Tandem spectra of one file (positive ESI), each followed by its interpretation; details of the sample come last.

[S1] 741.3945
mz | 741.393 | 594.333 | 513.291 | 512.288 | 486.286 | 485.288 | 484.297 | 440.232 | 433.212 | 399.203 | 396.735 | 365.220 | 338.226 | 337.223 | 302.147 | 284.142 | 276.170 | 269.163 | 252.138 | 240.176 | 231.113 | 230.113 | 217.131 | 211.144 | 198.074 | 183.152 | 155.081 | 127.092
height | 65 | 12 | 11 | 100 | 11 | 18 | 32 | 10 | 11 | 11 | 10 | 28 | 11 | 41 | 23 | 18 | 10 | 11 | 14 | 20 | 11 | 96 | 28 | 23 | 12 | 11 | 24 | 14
ion | C36H53N8O9+ precursor | - | - | - | - | - | - | - | - | - | - | - | - | - | - | - | C15H22N3O2+ | - | C17H18NO+ | - | C13H15N2O2+ | - | C8H17N4O3+ | - | - | - | C7H11N2O2+ | -
Tentatively CCC(C)C(NC(=O)C1CCCN1C(=O)CNC(=O)C1CCCN1C(=O)C(N)Cc1ccccc1)C(=O)N1CCCC1C(=O)NC(CC(N)=O)C(=O)O or a related isomer (C36H52N8O9, [M+H]+). Confidence 0.60. Eluted at 2.7 min.
Chance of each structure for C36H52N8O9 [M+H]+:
CCC(C)C(NC(=O)C1CCCN1C(=O)CNC(=O)C1CCCN1C(=O)C(N)Cc1ccccc1)C(=O)N1CCCC1C(=O)NC(CC(N)=O)C(=O)O, p=60%
CC(C)CC(NC(=O)C1CCCN1C(=O)CNC(=O)C1CCCN1C(=O)C(N)Cc1ccccc1)C(=O)N1CCCC1C(=O)NC(CC(N)=O)C(=O)O (in silico), p=3%
other, p=37%

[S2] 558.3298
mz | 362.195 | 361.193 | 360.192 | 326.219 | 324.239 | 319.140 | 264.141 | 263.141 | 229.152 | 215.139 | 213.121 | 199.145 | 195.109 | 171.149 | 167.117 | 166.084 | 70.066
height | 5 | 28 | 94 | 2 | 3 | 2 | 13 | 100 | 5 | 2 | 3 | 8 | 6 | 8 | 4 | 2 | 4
ion | - | - | C19H26N3O4+ (loss of C10H18N2O2) | - | - | - | - | - | C11H21N2O3+ | - | - | C10H19N2O2+ | C5H15N4O4+ | C9H19N2O+ | - | - | C4H8N+
[M+H]+ of C29H43N5O6; probably CC(C)C(N)C(=O)NC(C(=O)N1CCCC1C(=O)N1CCCC1C(=O)NC(Cc1ccccc1)C(=O)O)C(C)C or a near isomer. Confidence 0.77. Eluted at 2.7 min.
Chance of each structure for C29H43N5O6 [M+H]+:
CC(C)C(N)C(=O)NC(C(=O)N1CCCC1C(=O)N1CCCC1C(=O)NC(Cc1ccccc1)C(=O)O)C(C)C, p=77%
other, p=23%

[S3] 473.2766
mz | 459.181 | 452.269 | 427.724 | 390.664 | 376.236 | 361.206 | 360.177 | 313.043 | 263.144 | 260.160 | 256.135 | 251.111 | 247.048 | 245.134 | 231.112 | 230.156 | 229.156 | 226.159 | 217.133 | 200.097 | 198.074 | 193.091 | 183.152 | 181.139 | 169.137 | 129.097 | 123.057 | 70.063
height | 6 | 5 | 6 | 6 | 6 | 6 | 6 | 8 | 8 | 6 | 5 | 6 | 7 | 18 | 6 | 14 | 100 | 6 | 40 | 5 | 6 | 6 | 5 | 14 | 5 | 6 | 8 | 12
ion | - | - | - | - | - | C22H25N4O+ (loss of C3H12O4) | C20H26NO5+ (loss of C5H11N3) | - | C19H19O+ | C11H22N3O4+ | C16H18NO2+ | - | - | C19H17+ | C13H15N2O2+ | - | C11H21N2O3+ | C16H20N+ | C13H17N2O+ | - | - | C5H13N4O4+ | - | - | - | - | C6H7N2O+ | C4H8N+
Ion C25H37N4O5+, likely [M+H]+ of C25H36N4O5; structure open. This scan alone may not settle the call. Confidence 0.89. Eluted at 2.8 min.
Chance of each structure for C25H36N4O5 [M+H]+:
CCC(C)C(NC(=O)C1CCCN1C(=O)C(Cc1ccccc1)NC(=O)C1CCCN1)C(=O)O (in silico), p=15%
CC(C)CC(NC(=O)C1CCCN1C(=O)C(Cc1ccccc1)NC(=O)C1CCCN1)C(=O)O (in silico), p=3%
other, p=82%

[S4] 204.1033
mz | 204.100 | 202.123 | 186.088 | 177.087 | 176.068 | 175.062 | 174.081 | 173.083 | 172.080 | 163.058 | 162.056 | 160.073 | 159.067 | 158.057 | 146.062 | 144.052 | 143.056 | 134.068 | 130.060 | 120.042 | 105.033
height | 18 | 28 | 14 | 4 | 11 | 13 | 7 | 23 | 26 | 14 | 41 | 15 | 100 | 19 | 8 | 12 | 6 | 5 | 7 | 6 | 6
ion | C12H14NO2+ precursor | - | - | - | - | - | - | - | - | - | C9H8NO2+ (loss of C3H6) | - | - | - | - | - | - | - | - | - | C7H5O+ (loss of C5H9NO)
Ion C12H14NO2+, likely [M+H]+ of C12H13NO2; structure open. This scan alone may not settle the call. Confidence 0.72. Eluted at 2.8 min.

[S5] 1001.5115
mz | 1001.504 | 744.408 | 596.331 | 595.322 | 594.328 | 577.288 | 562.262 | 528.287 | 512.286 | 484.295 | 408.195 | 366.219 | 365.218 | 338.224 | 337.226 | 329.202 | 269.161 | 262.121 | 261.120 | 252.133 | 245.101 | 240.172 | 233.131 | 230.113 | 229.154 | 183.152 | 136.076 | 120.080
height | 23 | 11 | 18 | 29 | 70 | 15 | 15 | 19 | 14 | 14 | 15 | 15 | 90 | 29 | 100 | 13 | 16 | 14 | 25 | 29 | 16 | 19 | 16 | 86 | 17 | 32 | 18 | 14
ion | C50H69N10O12+ precursor | - | - | - | - | - | - | - | - | - | - | - | - | - | - | - | - | - | - | - | - | - | C18H17+ | - | - | - | C8H10NO+ | C8H10N+
Tentative composition C50H69N10O12+. Confidence 0.67. Eluted at 2.9 min.
Chance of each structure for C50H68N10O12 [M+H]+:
CCC(C)C(NC(=O)C1CCCN1C(=O)CNC(=O)C1CCCN1C(=O)C(Cc1ccccc1)NC(=O)C1CCCN1C(=O)C(N)Cc1ccc(O)cc1)C(=O)N1CCCC1C(=O)NC(CC(N)=O)C(=O)O, p=21%
other, p=79%

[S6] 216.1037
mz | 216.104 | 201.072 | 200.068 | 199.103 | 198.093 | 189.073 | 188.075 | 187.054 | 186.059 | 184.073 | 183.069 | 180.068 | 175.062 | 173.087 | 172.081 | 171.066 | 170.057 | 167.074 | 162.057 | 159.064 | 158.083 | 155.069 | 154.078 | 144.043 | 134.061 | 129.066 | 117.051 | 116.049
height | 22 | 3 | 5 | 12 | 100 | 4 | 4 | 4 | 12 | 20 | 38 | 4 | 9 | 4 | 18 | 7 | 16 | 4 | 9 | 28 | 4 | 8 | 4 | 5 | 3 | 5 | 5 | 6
ion | C13H14NO2+ precursor | - | - | - | C13H12NO+ (loss of H2O) | - | - | - | - | - | - | - | - | - | - | - | - | - | C9H8NO2+ (loss of C4H6) | - | - | - | - | C9H6NO+ (loss of C4H8O) | - | - | - | C8H6N+ (loss of C5H8O2)
Tentative composition C13H14NO2+. Confidence 0.73. Eluted at 2.9 min.

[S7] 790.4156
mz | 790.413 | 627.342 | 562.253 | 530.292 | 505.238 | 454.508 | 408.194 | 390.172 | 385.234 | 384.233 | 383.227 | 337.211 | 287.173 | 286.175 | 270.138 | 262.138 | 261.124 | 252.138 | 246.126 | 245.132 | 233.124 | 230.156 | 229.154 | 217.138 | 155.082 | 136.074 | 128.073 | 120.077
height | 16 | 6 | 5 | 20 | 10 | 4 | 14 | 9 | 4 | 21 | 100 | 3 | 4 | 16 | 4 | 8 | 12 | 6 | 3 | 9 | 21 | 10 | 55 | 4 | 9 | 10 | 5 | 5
ion | C41H56N7O9+ precursor | - | - | - | - | - | - | - | - | - | - | - | - | - | - | C10H20N3O5+ | C14H17N2O3+ | C17H18NO+ | - | C19H17+ | C8H17N4O4+ | - | C11H21N2O3+ | - | C7H11N2O2+ | - | - | C3H10N3O2+
Tentatively CCC(C)C(NC(=O)C1CCCN1C(=O)CNC(=O)C1CCCN1C(=O)C(Cc1ccccc1)NC(=O)C1CCCN1C(=O)C(N)Cc1ccc(O)cc1)C(=O)O or a related isomer (C41H55N7O9, [M+H]+). Confidence 0.68. Eluted at 3.0 min.
Chance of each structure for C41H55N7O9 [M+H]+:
CCC(C)C(NC(=O)C1CCCN1C(=O)CNC(=O)C1CCCN1C(=O)C(Cc1ccccc1)NC(=O)C1CCCN1C(=O)C(N)Cc1ccc(O)cc1)C(=O)O, p=68%
other, p=32%

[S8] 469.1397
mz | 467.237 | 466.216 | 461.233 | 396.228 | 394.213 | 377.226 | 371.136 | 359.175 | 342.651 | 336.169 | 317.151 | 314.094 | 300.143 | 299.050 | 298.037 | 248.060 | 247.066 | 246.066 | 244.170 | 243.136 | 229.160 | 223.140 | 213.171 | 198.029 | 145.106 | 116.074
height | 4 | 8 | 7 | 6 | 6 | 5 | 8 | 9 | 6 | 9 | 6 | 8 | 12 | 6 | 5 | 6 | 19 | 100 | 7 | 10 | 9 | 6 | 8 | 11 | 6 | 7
[2M+Na]+ of C13H9N3O, probably phenazine-1-carboxamide, NC(=O)c1cccc2nc3ccccc3nc12. This ion alone may not settle the call. Confidence 0.89. Eluted at 3.1 min.

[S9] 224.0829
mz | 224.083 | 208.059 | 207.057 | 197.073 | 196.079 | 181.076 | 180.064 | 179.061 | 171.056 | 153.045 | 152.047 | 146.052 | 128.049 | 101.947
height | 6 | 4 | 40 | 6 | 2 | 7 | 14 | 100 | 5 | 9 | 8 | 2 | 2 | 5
ion | C13H10N3O+ precursor | - | C13H7N2O+ (loss of NH3) | C12H9N2O+ (loss of HCN) | - | C12H9N2+ (loss of HNCO) | - | C12H7N2+ (loss of CH3NO) | C10H7N2O+ (loss of C3H3N) | - | - | - | - | -
Ion C13H10N3O+, likely [M+H]+ of C13H9N3O; structure open. Confidence 0.90. Eluted at 3.2 min.
Chance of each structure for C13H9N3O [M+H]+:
phenazine-1-carboxamide, NC(=O)c1cccc2nc3ccccc3nc12, p=44%
other, p=56%

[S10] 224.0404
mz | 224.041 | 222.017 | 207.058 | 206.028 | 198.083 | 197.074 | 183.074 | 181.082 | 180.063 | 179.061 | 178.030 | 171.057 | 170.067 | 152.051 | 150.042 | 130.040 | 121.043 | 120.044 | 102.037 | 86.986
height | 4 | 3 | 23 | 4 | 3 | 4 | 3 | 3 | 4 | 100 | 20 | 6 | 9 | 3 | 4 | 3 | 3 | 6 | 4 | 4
Tentative composition C10H10NO3S+. This scan alone may not settle the call. Much of the strong signal is not assigned to this ion. Eluted at 3.3 min.

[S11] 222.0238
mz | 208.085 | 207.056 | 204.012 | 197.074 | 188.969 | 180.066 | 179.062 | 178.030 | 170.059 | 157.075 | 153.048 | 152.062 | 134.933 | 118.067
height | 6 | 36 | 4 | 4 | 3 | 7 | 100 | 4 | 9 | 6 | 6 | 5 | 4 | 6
Reads as calcium adduct ion (CaC9H12NOS+). Confidence 0.74. Eluted at 3.4 min.

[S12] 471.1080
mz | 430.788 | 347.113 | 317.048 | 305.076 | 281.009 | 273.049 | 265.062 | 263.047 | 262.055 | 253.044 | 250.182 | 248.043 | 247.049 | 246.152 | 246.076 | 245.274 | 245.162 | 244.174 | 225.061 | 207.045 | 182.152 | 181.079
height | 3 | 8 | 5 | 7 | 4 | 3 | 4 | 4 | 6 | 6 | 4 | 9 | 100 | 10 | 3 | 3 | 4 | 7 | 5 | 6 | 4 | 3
Tentative composition C26H16N4NaO4+. This scan alone may not settle the call. Confidence 0.90. Eluted at 3.5 min.

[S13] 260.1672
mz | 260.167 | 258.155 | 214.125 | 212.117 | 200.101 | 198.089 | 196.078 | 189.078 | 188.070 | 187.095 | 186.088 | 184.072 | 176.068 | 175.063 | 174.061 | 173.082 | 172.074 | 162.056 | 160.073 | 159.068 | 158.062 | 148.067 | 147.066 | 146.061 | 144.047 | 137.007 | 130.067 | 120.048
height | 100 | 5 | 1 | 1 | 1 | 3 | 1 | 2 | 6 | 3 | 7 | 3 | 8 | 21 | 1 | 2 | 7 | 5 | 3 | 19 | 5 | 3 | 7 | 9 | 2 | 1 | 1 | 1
Reads as calcium adduct ion (CaC15H26N+). Confidence 0.53. Eluted at 3.6 min.

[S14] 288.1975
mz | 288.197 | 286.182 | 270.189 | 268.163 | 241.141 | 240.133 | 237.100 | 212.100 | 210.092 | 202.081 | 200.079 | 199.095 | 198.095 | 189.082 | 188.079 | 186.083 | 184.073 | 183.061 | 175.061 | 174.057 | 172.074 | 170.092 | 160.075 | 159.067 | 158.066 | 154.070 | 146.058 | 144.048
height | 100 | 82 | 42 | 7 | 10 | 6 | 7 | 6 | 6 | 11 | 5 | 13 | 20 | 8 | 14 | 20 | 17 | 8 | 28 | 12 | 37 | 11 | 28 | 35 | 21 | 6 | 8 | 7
Composition C18H26NO2+; not identified further. Eluted at 3.7 min.

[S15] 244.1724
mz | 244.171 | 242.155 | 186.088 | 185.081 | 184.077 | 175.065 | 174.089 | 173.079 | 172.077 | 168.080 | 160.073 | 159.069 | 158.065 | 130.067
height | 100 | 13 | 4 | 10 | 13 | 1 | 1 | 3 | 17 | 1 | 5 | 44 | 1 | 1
ion | C16H22NO+ precursor | - | - | - | - | - | - | - | C11H10NO+ (*CCc1cc(=O)c2ccccc2[nH]1) | - | - | - | - | -
[M+H]+ of C16H21NO, probably HHQ, CCCCCCCc1cc(=O)c2ccccc2[nH]1. Class: Quinolines and derivatives. This scan alone may not settle the call. Confidence 0.87. Eluted at 3.9 min.
Chance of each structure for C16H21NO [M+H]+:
HHQ, CCCCCCCc1cc(=O)c2ccccc2[nH]1, p=87%
other, p=13%

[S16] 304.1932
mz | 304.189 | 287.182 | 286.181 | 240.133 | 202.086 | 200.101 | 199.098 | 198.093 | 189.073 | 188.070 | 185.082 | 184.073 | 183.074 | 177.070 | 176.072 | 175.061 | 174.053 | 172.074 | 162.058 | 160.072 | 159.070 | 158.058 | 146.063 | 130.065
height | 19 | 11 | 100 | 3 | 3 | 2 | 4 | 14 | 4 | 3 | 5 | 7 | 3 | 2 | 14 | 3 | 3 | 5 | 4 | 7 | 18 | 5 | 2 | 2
ion | C18H26NO3+ precursor | - | C18H24NO2+ (loss of H2O) | - | - | - | - | - | - | - | - | - | - | - | C10H10NO2+ (loss of C8H16O) | - | - | C11H10NO+ (loss of C7H16O2) | - | - | - | C10H8NO+ (loss of C8H18O2) | - | -
Tentative composition C18H26NO3+. Confidence 0.61. Eluted at 4.0 min.

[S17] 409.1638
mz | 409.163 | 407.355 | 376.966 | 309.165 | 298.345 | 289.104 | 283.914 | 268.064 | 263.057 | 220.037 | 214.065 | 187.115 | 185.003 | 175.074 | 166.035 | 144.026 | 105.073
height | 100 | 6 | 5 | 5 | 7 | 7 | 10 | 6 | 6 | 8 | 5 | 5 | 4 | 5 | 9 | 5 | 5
Composition C22H26NaO6+; not identified further. This ion alone may not settle the call. Eluted at 4.1 min.

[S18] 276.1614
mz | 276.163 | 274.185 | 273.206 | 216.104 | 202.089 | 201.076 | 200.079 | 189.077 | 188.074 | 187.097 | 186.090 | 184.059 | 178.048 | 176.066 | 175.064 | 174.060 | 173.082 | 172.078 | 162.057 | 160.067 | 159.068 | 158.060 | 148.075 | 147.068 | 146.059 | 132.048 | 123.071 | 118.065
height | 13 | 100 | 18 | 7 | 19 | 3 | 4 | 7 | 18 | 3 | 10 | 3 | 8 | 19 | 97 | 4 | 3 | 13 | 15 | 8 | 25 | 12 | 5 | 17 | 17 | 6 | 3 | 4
Tentative composition C16H22NO3+. This scan alone may not settle the call. Eluted at 4.1 min.

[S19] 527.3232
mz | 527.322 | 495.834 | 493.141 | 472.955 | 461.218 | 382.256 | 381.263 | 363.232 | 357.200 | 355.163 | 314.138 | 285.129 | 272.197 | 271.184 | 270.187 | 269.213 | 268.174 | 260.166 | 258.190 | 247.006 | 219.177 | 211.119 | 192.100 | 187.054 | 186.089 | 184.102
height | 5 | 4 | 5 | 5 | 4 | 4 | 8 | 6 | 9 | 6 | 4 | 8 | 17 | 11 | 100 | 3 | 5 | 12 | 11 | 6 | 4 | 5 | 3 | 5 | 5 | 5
Tentative composition C26H48NaO9+. This scan alone may not settle the call. Much of the strong signal is not assigned to this ion. Eluted at 4.3 min.

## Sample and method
Organism or sample type: Pseudomonas aeruginosa
Acquired on: microTOF LC
Preparation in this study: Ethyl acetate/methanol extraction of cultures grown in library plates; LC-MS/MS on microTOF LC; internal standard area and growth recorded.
Extract: ethyl acetate/methanol
Strain: PA14
Genotype: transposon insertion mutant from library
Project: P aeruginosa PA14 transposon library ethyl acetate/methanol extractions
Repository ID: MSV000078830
